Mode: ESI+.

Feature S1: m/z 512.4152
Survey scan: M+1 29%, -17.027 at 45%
85.1011 222 [C6H13+], 89.0598 651 [C4H9O2+], 133.0858 681 [C6H13O3+], 177.1115 189 [C8H17O4+], 202.0777 312, 217.9569 353, 300.2901 198, 495.3904 1000 [C26H55O8+ (loss of NH3)], 496.3954 276, 512.4164 637 [precursor]
ID: Tentatively Dodecylheptaglycol, CCCCCCCCCCCCOCCOCCOCCOCCOCCOCCOCCO or a related isomer (C26H54O8, [M+NH4]+). Class: Organooxygen compounds. This scan alone may not settle the call. Retention time: 1544 s. CE 25.
Candidates for C26H54O8 [M+NH4]+, with the chance of each: Dodecylheptaglycol, CCCCCCCCCCCCOCCOCCOCCOCCOCCOCCOCCO: 0.63; not listed: 0.37

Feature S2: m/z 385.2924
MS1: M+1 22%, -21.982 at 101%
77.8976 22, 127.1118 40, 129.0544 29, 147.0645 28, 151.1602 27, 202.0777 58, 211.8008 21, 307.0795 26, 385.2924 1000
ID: Composition C20H42NaO5+; not identified further. This ion alone may not settle the call. Retention time: 1558 s. CE 25.

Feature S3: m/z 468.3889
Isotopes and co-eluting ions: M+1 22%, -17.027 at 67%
85.1011 137 [C6H13+], 89.0597 651, 133.0860 398, 146.1810 115, 153.9566 115, 202.0777 250, 283.1757 244 [C12H27O7+], 451.3636 1000 [C24H51O7+ (loss of NH3)], 452.3663 178, 468.3898 185 [precursor]
ID: Tentatively Hexaethylene glycol monododecyl ether, CCCCCCCCCCCCOCCOCCOCCOCCOCCOCCO or a related isomer (C24H50O7, [M+NH4]+). Class: Organooxygen compounds. Retention time: 1550 s. CE 25.
Candidates for C24H50O7 [M+NH4]+, with the chance of each: Hexaethylene glycol monododecyl ether, CCCCCCCCCCCCOCCOCCOCCOCCOCCOCCO: 0.65; not listed: 0.35

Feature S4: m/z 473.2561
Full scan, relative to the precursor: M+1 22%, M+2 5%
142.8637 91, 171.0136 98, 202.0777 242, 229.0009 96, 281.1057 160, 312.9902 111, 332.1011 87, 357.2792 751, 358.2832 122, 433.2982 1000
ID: Composition C24H41O7S+; not identified further. Retention time: 1549 s. CE 25.

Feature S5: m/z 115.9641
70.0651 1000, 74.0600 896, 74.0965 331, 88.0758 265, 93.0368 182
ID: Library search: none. No formula scored well. Retention time: 1528 s. CE 25.

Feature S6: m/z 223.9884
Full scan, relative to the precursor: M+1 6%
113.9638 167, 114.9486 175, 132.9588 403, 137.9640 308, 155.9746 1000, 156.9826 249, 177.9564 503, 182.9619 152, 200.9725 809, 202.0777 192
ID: Reads as inorganic or metal-containing ion. Retention time: 1546 s. CE 25.

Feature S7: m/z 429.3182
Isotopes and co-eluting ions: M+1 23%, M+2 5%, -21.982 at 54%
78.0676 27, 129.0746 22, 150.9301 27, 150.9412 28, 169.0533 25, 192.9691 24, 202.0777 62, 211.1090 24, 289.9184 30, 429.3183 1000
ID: Composition C22H46NaO6+; not identified further. This ion alone may not settle the call. Retention time: 1555 s. CE 25.

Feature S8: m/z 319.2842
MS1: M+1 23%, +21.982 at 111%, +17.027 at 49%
71.0859 265 [C5H11+], 89.0597 1000, 133.0859 308, 137.1295 228, 137.9889 241, 151.0962 710 [C6H15O4+], 202.0777 606
ID: Likely formula C18H38O4 ([M+H]+, ion C18H39O4+). Class: Organooxygen compounds. Retention time: 1560 s. CE 25.
Candidates for C18H38O4 [M+H]+, with the chance of each: Triethylene Glycol Monododecyl Ether, CCCCCCCCCCCCOCCOCCOCCO: 0.30; not listed: 0.70

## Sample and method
Organism or sample type: Homo sapiens
MS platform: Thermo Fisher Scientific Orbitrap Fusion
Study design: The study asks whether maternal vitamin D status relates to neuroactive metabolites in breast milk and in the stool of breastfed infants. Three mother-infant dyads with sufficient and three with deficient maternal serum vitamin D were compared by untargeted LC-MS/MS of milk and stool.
Material: infant stool
Extract: methanol
Clinical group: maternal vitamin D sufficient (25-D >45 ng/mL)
Sample metadata: chromatography: Reversed phase; Phenomenex Luna C18 (100 mm x 1 mm, 3-micron, 100 angstrom Pore); vitamin d status: High
Project: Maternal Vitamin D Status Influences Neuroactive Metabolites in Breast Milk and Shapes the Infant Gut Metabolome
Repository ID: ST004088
